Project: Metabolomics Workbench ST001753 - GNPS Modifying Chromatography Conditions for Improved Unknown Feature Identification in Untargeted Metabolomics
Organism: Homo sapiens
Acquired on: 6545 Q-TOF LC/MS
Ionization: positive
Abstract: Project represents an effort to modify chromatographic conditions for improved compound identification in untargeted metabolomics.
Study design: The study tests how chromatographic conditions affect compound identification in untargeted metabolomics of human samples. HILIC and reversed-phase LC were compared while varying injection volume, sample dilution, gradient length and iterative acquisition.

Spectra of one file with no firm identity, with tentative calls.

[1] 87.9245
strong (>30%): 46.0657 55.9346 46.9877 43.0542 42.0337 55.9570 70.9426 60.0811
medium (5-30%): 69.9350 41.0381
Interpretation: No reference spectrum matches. No confident formula.

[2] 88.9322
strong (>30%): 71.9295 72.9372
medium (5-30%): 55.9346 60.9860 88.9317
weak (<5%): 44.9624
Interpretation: Likely inorganic or metal-containing ion. Confidence 0.80.

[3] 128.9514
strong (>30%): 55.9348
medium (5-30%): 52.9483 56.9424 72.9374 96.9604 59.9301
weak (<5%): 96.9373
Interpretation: Likely inorganic or metal-containing ion. Confidence 0.80.

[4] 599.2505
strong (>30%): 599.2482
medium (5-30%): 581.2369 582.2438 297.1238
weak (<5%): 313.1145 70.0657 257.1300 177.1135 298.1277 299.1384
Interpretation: Likely formula C33H34N4O7 ([M+H]+, ion C33H35N4O7+). Likely class: Tetrapyrroles and derivatives. Confidence 0.86.
Peaks:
- 70.0657 = C4H8N+
- 297.1238 = C17H17N2O3+
- 299.1384 = C17H19N2O3+
- 313.1145 = C12H17N4O6+
- 581.2369 = C33H33N4O6+ (loss of H2O)
- 582.2438 = C33H34N4O6+•
- 599.2482 = C33H35N4O7+ (precursor)

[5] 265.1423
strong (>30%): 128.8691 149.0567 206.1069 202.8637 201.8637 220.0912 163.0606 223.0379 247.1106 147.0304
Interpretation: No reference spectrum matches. No confident formula.

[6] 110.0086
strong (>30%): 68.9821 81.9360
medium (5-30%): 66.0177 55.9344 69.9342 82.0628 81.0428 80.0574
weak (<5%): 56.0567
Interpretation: Likely inorganic or metal-containing ion. Confidence 0.80.

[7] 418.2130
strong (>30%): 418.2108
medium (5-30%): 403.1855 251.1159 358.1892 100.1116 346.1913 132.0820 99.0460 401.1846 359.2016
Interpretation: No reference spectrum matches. No confident formula. Losses from the precursor: NH3 to 401.1846. Fragments with one fitting formula: 100.1116 C6H14N+.

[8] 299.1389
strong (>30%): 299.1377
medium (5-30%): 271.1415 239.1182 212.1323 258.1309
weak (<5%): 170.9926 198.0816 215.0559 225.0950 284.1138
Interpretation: Best ion formula, uncertain: C17H19N2O3+.

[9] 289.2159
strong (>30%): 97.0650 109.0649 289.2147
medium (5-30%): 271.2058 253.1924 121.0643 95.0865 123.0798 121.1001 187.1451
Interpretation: Tentatively Testosterone, CC12CCC(=O)C=C1CCC1C2CCC2(C)C(O)CCC12 (C19H28O2, [M+H]+). Likely class: Steroids and steroid derivatives. Confidence 0.62.
Structure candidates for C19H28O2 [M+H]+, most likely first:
- Testosterone, CC12CCC(=O)C=C1CCC1C2CCC2(C)C(O)CCC12: 62%
- CC1CC2C(CCC3=CC(=O)CCC32C)C2CCC(O)C12: 4%
- other: 34%
Peaks:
- 97.0650 = C6H9O+ (loss of C13H20O)
- 109.0649 = C7H9O+ (loss of C12H20O)
- 121.0643 = C8H9O+ (loss of C11H20O)
- 121.1001 = C9H13+ (loss of C10H16O2)
- 123.0798 = C8H11O+ (loss of C11H18O)
- 271.2058 = C19H27O+ (loss of H2O)
- 289.2147 = C19H29O2+ (precursor)

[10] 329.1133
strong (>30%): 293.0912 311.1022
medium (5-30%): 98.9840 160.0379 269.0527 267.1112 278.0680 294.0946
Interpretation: Likely formula C17H16N2O5 ([M+H]+, ion C17H17N2O5+). Confidence 0.81.
Peaks:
- 160.0379 = C9H6NO2+ (loss of C8H11NO3)
- 267.1112 = C16H15N2O2+ (loss of CH2O3)
- 293.0912 = C17H13N2O3+ (loss of 2 H2O)
- 311.1022 = C17H15N2O4+ (loss of H2O)

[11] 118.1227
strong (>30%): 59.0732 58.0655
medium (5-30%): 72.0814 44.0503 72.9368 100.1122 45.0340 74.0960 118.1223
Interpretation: [M+H]+ of C6H15NO, probably N,N-Diethylethanolamine, CCN(CC)CCO. Likely class: Organonitrogen compounds. Confidence 0.79.
Structure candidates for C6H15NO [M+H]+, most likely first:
- N,N-Diethylethanolamine, CCN(CC)CCO: 79%
- other: 21%
Peaks:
- 44.0503 = C2H6N+ (loss of C4H10O)
- 45.0340 = C2H5O+ (loss of C4H11N)
- 58.0655 = C3H8N+ (loss of C3H8O)
- 72.0814 = C4H10N+ (loss of C2H6O)
- 74.0960 = C4H12N+ (loss of C2H4O)
- 100.1122 = C6H14N+ (loss of H2O)
- 118.1223 = C6H16NO+ (precursor)

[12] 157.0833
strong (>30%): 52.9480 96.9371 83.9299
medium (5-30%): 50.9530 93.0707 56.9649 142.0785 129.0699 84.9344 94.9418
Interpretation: Likely inorganic or metal-containing ion. Confidence 0.80.

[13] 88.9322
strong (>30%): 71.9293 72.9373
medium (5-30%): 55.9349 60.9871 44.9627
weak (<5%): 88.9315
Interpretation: Likely inorganic or metal-containing ion. Confidence 0.80.

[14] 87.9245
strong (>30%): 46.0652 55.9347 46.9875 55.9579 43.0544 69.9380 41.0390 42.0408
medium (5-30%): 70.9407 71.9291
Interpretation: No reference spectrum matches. No confident formula.

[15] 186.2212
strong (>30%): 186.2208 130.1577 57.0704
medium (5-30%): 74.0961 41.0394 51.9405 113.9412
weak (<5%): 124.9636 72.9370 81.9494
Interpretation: Best ion formula, uncertain: C12H28N+. The call may need more than this one scan.

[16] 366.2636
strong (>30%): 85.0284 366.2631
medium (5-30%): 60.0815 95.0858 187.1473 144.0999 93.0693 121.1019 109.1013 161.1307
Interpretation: A weak lead: CAR 14:3, C21H35NO4, [M+H]+. Confidence 0.67.
Peaks:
- 60.0815 = C3H10N+
- 85.0284 = C4H5O2+
- 93.0693 = C7H9+
- 95.0858 = C7H11+
- 109.1013 = C8H13+
- 187.1473 = C14H19+ (loss of C7H17NO4)
- 366.2631 = C21H36NO4+ (precursor)

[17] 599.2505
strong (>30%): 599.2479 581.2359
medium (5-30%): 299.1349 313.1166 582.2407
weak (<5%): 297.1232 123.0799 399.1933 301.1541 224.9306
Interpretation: Best ion formula, uncertain: C33H35N4O7+. Confidence 0.80.
Peaks:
- 123.0799 = C8H11O+
- 297.1232 = C17H17N2O3+
- 299.1349 = C12H19N4O5+
- 301.1541 = C17H21N2O3+
- 313.1166 = C17H17N2O4+
- 581.2359 = C33H33N4O6+ (loss of H2O)
- 599.2479 = C33H35N4O7+ (precursor)

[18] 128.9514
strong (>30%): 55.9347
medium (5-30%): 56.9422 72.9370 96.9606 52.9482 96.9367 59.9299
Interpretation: Likely inorganic or metal-containing ion. Confidence 0.80.

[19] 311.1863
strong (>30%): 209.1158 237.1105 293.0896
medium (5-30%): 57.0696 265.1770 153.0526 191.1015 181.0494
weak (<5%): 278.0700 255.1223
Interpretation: Likely formula C17H26O5 ([M+H]+, ion C17H27O5+). Confidence 0.78.
Peaks:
- 57.0696 = C4H9+
- 181.0494 = C9H9O4+ (loss of C8H18O)
- 209.1158 = C12H17O3+ (loss of C5H10O2)
- 255.1223 = C13H19O5+ (loss of C4H8)

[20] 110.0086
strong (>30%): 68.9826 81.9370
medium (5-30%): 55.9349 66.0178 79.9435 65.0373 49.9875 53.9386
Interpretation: Likely inorganic or metal-containing ion. Confidence 0.80.

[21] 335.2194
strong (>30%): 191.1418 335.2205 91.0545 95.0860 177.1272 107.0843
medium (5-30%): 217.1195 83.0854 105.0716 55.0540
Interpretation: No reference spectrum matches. No confident formula. Fragments with one fitting formula: 95.0860 C7H11+, 91.0545 C7H7+, 83.0854 C6H11+, 55.0540 C4H7+. Often a marker: 91.0545 (benzyl or tropylium); isomers are possible.

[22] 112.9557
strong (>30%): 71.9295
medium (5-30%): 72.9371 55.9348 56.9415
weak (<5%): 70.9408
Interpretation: Likely inorganic or metal-containing ion. Confidence 0.80.

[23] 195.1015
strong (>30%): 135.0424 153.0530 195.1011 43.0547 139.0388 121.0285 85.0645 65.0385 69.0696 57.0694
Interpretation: Likely formula C11H14O3 ([M+H]+, ion C11H15O3+). Confidence 0.86.
Peaks:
- 43.0547 = C3H7+ (loss of C8H8O3)
- 57.0694 = C4H9+ (loss of C7H6O3)
- 65.0385 = C5H5+ (loss of C6H10O3)
- 69.0696 = C5H9+ (loss of C6H6O3)
- 85.0645 = C5H9O+ (loss of C6H6O2)
- 121.0285 = C7H5O2+ (loss of C4H10O)
- 139.0388 = C7H7O3+ (loss of C4H8)
- 195.1011 = C11H15O3+ (precursor)

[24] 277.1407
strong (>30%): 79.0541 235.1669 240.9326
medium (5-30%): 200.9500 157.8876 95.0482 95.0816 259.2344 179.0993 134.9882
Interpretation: Best ion formula, uncertain: C14H22NaO4+. Some main peaks are unassigned, so the spectrum may be mixed.

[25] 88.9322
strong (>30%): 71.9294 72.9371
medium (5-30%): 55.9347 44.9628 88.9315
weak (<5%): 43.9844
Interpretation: Likely inorganic or metal-containing ion. Confidence 0.80.

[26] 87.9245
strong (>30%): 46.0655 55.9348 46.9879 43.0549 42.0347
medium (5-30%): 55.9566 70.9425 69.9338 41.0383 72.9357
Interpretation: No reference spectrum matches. No confident formula.

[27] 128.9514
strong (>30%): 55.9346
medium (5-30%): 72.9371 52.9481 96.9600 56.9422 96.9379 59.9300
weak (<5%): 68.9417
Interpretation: Likely inorganic or metal-containing ion. Confidence 0.80.

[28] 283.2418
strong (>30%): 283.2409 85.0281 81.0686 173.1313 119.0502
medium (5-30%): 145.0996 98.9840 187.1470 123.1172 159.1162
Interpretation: Best ion formula, uncertain: C21H31+. The call may need more than this one scan.

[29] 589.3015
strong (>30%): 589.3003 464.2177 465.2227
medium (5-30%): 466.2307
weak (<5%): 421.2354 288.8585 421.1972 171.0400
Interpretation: Likely formula C33H40N4O6 ([M+H]+, ion C33H41N4O6+). Likely class: Tetrapyrroles and derivatives. Confidence 0.82.
Structure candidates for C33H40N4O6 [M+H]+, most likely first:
- CC=C1C(=CC2=NC(=Cc3[nH]c(CC4NC(=O)C(CC)=C4C)c(C)c3CCC(=O)O)C(CCC(=O)O)=C2C)NC(=O)C1C (in silico): 13%
- other: 87%
Peaks:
- 171.0400 = C6H7N2O4+
- 421.2354 = C27H33O4+ (loss of C6H8N4O2)
- 464.2177 = C26H30N3O5+ (loss of C7H11NO)
- 465.2227 = C26H31N3O5+•
- 466.2307 = C26H32N3O5+ (loss of C7H9NO)
- 589.3003 = C33H41N4O6+ (precursor)

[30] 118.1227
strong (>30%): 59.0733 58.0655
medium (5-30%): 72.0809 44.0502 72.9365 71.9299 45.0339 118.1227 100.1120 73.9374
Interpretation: [M+H]+ of C6H15NO, probably N,N-Diethylethanolamine, CCN(CC)CCO. Likely class: Organonitrogen compounds. Confidence 0.78.
Structure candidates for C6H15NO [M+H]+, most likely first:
- N,N-Diethylethanolamine, CCN(CC)CCO: 78%
- other: 22%
Peaks:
- 44.0502 = C2H6N+ (loss of C4H10O)
- 45.0339 = C2H5O+ (loss of C4H11N)
- 58.0655 = C3H8N+ (loss of C3H8O)
- 72.0809 = C4H10N+ (loss of C2H6O)
- 100.1120 = C6H14N+ (loss of H2O)
- 118.1227 = C6H16NO+ (precursor)

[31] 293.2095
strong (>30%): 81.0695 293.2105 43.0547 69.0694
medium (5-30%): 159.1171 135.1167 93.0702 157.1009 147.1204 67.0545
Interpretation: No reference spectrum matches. No confident formula. Fragments with one fitting formula: 159.1171 C12H15+, 135.1167 C10H15+, 93.0702 C7H9+, 81.0695 C6H9+, 69.0694 C5H9+, 67.0545 C5H7+, 43.0547 C3H7+.

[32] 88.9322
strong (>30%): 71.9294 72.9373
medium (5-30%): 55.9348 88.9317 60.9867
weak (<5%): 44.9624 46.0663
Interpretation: Likely inorganic or metal-containing ion. Confidence 0.80.

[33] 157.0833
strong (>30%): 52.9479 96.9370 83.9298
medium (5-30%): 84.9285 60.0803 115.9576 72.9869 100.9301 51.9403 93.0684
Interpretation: Likely inorganic or metal-containing ion. Confidence 0.80.

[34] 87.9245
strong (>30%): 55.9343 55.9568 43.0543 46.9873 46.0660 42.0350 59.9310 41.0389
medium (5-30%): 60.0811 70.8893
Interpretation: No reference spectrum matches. No confident formula.
